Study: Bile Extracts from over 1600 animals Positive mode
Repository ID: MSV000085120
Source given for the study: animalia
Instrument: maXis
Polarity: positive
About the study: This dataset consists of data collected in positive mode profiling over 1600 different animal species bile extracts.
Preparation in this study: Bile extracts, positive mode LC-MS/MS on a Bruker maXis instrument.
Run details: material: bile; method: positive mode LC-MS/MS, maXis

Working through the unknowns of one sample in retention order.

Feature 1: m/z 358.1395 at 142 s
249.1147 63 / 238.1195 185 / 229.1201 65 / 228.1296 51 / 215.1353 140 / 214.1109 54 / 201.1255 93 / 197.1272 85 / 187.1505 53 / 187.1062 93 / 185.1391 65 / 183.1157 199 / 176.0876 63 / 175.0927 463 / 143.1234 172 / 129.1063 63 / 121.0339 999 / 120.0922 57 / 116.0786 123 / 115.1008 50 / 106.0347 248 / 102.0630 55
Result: Composition C18H20N3O5+; not identified further. A better scan would help confirm this. Much of the strong signal is not assigned to this ion.

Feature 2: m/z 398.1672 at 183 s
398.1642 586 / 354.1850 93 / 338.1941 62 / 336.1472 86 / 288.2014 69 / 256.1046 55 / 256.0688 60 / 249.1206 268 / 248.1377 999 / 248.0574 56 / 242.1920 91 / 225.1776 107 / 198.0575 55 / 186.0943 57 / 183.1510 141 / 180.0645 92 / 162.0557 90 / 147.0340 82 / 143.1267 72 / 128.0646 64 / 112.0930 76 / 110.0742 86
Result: Best ion formula, uncertain: C16H29KN3O6+. This ion alone may not settle the call. Estimated probability 0.71.
Peaks:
  162.0557 = C9H8NO2+
  180.0645 = C9H10NO3+
  248.1377 = C13H18N3O2+
  256.0688 = C8H15KN3O4+
  256.1046 = C9H19KN3O3+
  398.1642 = precursor

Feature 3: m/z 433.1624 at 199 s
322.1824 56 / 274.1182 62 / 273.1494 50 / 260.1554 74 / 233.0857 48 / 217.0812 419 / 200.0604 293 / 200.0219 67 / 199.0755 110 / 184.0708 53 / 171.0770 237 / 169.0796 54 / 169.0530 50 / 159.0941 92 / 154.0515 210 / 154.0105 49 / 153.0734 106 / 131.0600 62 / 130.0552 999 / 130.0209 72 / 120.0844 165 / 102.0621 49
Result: Tentative formulas, best first: C18H29N2O8S+, score 0.10. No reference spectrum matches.

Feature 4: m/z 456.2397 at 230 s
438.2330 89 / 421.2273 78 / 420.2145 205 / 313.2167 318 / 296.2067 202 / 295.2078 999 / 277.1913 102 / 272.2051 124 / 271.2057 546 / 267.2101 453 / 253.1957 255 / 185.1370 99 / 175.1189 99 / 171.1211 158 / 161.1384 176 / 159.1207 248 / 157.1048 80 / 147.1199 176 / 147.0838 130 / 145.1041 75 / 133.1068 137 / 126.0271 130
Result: Best ion formula, uncertain: C23H38NO6S+. Estimated probability 0.78.
Peaks:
  145.1041 = C8H17S+
  147.0838 = C7H15OS+
  147.1199 = C8H19S+
  157.1048 = C9H17S+
  159.1207 = C9H19S+
  171.1211 = C10H19S+
  185.1370 = C11H21S+
  267.2101 = C20H27+
  271.2057 = C19H27O+
  272.2051 = C15H30NOS+
  438.2330 = C23H36NO5S+

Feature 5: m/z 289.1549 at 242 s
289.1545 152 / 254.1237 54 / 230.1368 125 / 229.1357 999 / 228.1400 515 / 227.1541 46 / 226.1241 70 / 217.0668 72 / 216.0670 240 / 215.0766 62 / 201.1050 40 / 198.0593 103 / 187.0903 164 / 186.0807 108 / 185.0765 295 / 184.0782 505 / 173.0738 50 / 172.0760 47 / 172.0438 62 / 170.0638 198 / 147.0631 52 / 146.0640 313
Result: Neutral losses: C2H4O2 to 229.1357. Tentative formulas, best first: C13H25N2O3S+, score 0.22. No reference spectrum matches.

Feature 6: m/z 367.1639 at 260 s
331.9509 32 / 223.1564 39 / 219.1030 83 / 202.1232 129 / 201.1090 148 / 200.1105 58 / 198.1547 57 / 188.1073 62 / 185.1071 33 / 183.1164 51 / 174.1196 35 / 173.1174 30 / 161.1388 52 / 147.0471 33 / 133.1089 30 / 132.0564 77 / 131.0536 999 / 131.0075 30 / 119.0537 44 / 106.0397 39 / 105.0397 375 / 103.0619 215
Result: Composition C21H23N2O4+; not identified further. A better scan would help confirm this. Much of the strong signal is not assigned to this ion.

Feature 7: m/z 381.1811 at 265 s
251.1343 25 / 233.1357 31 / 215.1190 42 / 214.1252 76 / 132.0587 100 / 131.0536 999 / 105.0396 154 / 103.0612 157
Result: Best ion formula, uncertain: C20H26N2NaO4+. This ion alone may not settle the call. Much of the strong signal is not assigned to this ion.
